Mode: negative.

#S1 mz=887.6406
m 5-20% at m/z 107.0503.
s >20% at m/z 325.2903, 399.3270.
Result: The ion is C56H87O8-. (p = 0.98).
Peaks: 107.0503 C7H7O-; 325.2903 C24H37-; 399.3270 C27H43O2-

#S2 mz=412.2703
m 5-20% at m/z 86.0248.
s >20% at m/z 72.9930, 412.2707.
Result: Best ion formula, uncertain: C22H38NO6-. (p = 0.65).
Peaks: 72.9930 C2HO3-; 86.0248 C3H4NO2-; 412.2707 C22H38NO6- (precursor)

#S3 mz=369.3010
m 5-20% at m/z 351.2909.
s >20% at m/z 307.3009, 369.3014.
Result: Likely Docosanedioate, O=C(O)CCCCCCCCCCCCCCCCCCCCC(=O)O or a close isomer (C22H42O4, [M-H]-). (p = 0.75).
Structure candidates for C22H42O4 [M-H]-, most likely first: 75% Docosanedioate, O=C(O)CCCCCCCCCCCCCCCCCCCCC(=O)O; 25% none of these
Peaks: 307.3009 C21H39O-; 351.2909 C22H39O3-; 369.3014 C22H41O4- (precursor)

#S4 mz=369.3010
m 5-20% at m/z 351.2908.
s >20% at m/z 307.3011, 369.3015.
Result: Likely Docosanedioate, O=C(O)CCCCCCCCCCCCCCCCCCCCC(=O)O or a close isomer (C22H42O4, [M-H]-). Likely class: Fatty Acyls. (p = 0.75).
Structure candidates for C22H42O4 [M-H]-, most likely first: 75% Docosanedioate, O=C(O)CCCCCCCCCCCCCCCCCCCCC(=O)O; 25% none of these
Peaks: 307.3011 C21H39O-; 351.2908 C22H39O3-; 369.3015 C22H41O4- (precursor)

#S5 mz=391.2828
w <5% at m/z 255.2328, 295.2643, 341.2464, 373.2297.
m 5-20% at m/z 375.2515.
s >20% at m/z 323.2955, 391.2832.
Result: Tentatively Docosanedioate, O=C(O)CCCCCCCCCCCCCCCCCCCCC(=O)O or a related isomer (C22H42O4, [M+Na-2H]-). Likely class: Fatty Acyls. This ion alone may not settle the call. (p = 0.69).
Peaks: 255.2328 C16H31O2-; 295.2643 C19H35O2-; 323.2955 C21H39O2-; 375.2515 C21H36NaO4-; 391.2832 C22H40NaO4- (precursor)

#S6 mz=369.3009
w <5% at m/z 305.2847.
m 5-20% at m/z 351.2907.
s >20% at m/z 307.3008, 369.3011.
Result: Likely Docosanedioate, O=C(O)CCCCCCCCCCCCCCCCCCCCC(=O)O or a close isomer (C22H42O4, [M-H]-). Likely class: Fatty Acyls. (p = 0.75).
Structure candidates for C22H42O4 [M-H]-, most likely first: 75% Docosanedioate, O=C(O)CCCCCCCCCCCCCCCCCCCCC(=O)O; 25% none of these
Peaks: 305.2847 C21H37O-; 307.3008 C21H39O-; 351.2907 C22H39O3-; 369.3011 C22H41O4- (precursor)

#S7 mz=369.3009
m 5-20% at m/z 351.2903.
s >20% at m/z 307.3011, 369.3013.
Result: Likely Docosanedioate, O=C(O)CCCCCCCCCCCCCCCCCCCCC(=O)O or a close isomer (C22H42O4, [M-H]-). Likely class: Fatty Acyls. (p = 0.75).
Structure candidates for C22H42O4 [M-H]-, most likely first: 75% Docosanedioate, O=C(O)CCCCCCCCCCCCCCCCCCCCC(=O)O; 25% none of these
Peaks: 307.3011 C21H39O-; 351.2903 C22H39O3-; 369.3013 C22H41O4- (precursor)

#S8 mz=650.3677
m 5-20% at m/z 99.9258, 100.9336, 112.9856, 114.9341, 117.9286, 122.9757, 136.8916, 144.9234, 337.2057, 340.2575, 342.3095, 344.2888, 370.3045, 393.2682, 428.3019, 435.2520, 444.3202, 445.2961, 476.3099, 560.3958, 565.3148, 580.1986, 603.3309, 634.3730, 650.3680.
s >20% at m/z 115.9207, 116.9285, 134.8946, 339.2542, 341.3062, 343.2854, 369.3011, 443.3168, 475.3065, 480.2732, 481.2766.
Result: The ion is C31H57NO11P-. A better scan would help confirm this.

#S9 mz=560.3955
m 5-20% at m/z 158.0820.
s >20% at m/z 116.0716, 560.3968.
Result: Best ion formula, uncertain: C33H54NO6-. (p = 0.82).
Peaks: 116.0716 C5H10NO2-; 158.0820 C7H12NO3-; 560.3968 C33H54NO6- (precursor)

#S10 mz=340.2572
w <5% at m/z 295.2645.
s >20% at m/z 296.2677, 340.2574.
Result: The ion is C20H35O4-. What was isolated is the M+1 isotope of that ion.

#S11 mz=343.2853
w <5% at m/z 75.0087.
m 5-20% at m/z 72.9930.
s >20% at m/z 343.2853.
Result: Ion C20H39O4-, likely [M-H]- of C20H40O4; structure open. Likely class: Fatty Acyls. (p = 0.99).
Structure candidates for C20H40O4 [M-H]-, most likely first: 16% 2,3-dihydroxy-3,7,11,15-tetramethylhexadecanoic acid, CC(C)CCCC(C)CCCC(C)CCCC(C)(O)C(O)C(=O)O; 13% 2,3-dihydroxyicosanoic acid, CCCCCCCCCCCCCCCCCC(O)C(O)C(=O)O; 5% CCCCCCCCCCCCCCCCCCOOCC(=O)O (in silico); 4% 2-(2,4-dibutyl-1-hydroxydecoxy)acetic acid, CCCCCCC(CCCC)CC(CCCC)C(O)OCC(=O)O; 62% none of these
Peaks: 72.9930 C2HO3-; 75.0087 C2H3O3-; 343.2853 C20H39O4- (precursor)

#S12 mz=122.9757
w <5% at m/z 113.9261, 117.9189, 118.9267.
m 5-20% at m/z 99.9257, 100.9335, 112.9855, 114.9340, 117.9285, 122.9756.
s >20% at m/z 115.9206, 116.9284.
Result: The ion is C2H3O4S-. A better scan would help confirm this. Some main peaks are unassigned, so the spectrum may be mixed.

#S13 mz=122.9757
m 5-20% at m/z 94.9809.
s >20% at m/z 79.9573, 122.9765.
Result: Ion C2H3O4S-, likely [M-H]- of C2H4O4S; structure open. Likely class: Organic sulfonic acids and derivatives. (p = 1.00).
Structure candidates for C2H4O4S [M-H]-, most likely first: 48% Sulfoacetaldehyde, O=CCS(=O)(=O)O; 4% oxirane-2-sulfonic acid, O=S(=O)(O)C1CO1; 48% none of these
Peaks: 94.9809 CH3O3S-; 122.9765 C2H3O4S- (precursor)

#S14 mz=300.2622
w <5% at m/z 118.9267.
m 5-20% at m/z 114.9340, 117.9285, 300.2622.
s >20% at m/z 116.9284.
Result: The ion is C18H35O3-. What was isolated is the M+1 isotope of that ion.

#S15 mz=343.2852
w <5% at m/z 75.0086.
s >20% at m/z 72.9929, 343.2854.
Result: Ion C20H39O4-, likely [M-H]- of C20H40O4; structure open. Likely class: Fatty Acyls. (p = 0.99).
Structure candidates for C20H40O4 [M-H]-, most likely first: 16% 2,3-dihydroxy-3,7,11,15-tetramethylhexadecanoic acid, CC(C)CCCC(C)CCCC(C)CCCC(C)(O)C(O)C(=O)O; 13% 2,3-dihydroxyicosanoic acid, CCCCCCCCCCCCCCCCCC(O)C(O)C(=O)O; 5% CCCCCCCCCCCCCCCCCCOOCC(=O)O (in silico); 4% 2-(2,4-dibutyl-1-hydroxydecoxy)acetic acid, CCCCCCC(CCCC)CC(CCCC)C(O)OCC(=O)O; 62% none of these
Peaks: 72.9929 C2HO3-; 75.0086 C2H3O3-; 343.2854 C20H39O4- (precursor)
